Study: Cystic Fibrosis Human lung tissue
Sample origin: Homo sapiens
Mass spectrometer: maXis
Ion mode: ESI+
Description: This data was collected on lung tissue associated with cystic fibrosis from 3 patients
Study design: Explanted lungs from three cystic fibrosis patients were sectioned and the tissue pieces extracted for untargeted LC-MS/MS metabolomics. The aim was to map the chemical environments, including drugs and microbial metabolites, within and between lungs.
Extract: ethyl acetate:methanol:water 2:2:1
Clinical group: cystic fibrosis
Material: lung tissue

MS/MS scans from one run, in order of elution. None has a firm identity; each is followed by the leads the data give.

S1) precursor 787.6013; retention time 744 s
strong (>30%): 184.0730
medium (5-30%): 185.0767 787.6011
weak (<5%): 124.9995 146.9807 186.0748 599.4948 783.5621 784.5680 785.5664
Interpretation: Ion formula C44H85NO8P+; adduct and structure open. Class: Glycerophospholipids. What was isolated is the M+1 isotope of that ion.

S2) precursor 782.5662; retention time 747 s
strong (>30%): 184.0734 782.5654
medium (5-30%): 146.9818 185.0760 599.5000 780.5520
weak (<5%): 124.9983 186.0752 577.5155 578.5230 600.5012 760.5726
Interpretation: Tentative composition C44H81NO8P+. Class: Glycerophospholipids.
Annotated peaks: 599.5000 C39H67O4+ | 782.5654 C44H81NO8P+ (precursor)

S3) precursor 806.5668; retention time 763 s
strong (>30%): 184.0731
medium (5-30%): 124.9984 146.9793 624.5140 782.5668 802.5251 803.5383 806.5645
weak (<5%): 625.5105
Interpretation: Ion C46H81NO8P+, likely [M+H]+ of C46H80NO8P; structure open. Class: Glycerophospholipids.

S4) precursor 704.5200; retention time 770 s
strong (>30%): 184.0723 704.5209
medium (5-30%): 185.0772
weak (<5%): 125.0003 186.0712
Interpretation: Ion C38H75NO8P+, likely [M+H]+ of C38H74NO8P; structure open. Class: Glycerophospholipids.

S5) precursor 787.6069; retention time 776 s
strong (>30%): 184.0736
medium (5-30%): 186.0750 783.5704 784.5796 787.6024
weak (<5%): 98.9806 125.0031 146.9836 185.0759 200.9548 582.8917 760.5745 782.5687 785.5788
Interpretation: Tentative composition C44H85NO8P+. What was isolated is the M+1 isotope of that ion.

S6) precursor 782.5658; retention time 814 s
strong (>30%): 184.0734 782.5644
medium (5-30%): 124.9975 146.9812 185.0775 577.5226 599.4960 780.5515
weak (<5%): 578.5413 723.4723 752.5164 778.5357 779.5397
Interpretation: Tentative composition C44H81NO8P+. Class: Glycerophospholipids.
Annotated peaks: 577.5226 C37H69O4+ | 782.5644 C44H81NO8P+ (precursor)

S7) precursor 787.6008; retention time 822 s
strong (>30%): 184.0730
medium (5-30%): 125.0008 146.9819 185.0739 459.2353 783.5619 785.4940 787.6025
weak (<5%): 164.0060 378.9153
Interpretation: Tentative composition C44H85NO8P+. Class: Glycerophospholipids. What was isolated is the M+1 isotope of that ion.

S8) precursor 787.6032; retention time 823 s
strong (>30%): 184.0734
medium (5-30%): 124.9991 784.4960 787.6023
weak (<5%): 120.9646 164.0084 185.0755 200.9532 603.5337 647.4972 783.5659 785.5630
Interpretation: Tentative composition C44H85NO8P+. What was isolated is the M+1 isotope of that ion.

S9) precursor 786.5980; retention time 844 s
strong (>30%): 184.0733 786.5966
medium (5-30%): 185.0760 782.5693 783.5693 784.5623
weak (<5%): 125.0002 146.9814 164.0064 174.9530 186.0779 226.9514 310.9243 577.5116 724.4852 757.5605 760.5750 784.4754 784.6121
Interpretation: Ion formula C44H85NO8P+; adduct and structure open. Class: Glycerophospholipids. This scan alone may not settle the call.

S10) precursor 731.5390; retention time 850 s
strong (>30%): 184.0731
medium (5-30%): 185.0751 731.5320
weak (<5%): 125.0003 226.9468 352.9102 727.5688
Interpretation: Probably PC 32:2, C40H76NO8P, as [M+H]+. What was isolated is the M+1 isotope of that ion.

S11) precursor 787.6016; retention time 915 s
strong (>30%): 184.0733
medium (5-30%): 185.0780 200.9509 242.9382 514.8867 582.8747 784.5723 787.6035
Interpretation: Ion formula C44H85NO8P+; adduct and structure open. Class: Glycerophospholipids. What was isolated is the M+1 isotope of that ion.

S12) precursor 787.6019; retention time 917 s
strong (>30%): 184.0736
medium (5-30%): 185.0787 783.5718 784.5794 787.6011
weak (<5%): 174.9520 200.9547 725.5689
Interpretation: Ion formula C44H85NO8P+; adduct and structure open. Class: Glycerophospholipids. What was isolated is the M+1 isotope of that ion.

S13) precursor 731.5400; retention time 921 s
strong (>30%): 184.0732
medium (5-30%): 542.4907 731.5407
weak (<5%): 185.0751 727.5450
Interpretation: Probably PC 32:2, C40H76NO8P, as [M+H]+. What was isolated is the M+1 isotope of that ion.

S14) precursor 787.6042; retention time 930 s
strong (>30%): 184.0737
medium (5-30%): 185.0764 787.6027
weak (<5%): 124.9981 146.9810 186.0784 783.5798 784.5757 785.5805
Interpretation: Ion formula C44H85NO8P+; adduct and structure open. Class: Glycerophospholipids. What was isolated is the M+1 isotope of that ion.

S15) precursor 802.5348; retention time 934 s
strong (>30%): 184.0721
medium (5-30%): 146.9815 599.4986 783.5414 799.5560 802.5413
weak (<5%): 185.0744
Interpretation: Tentative composition C44H78NNaO8P+. Class: Glycerophospholipids.
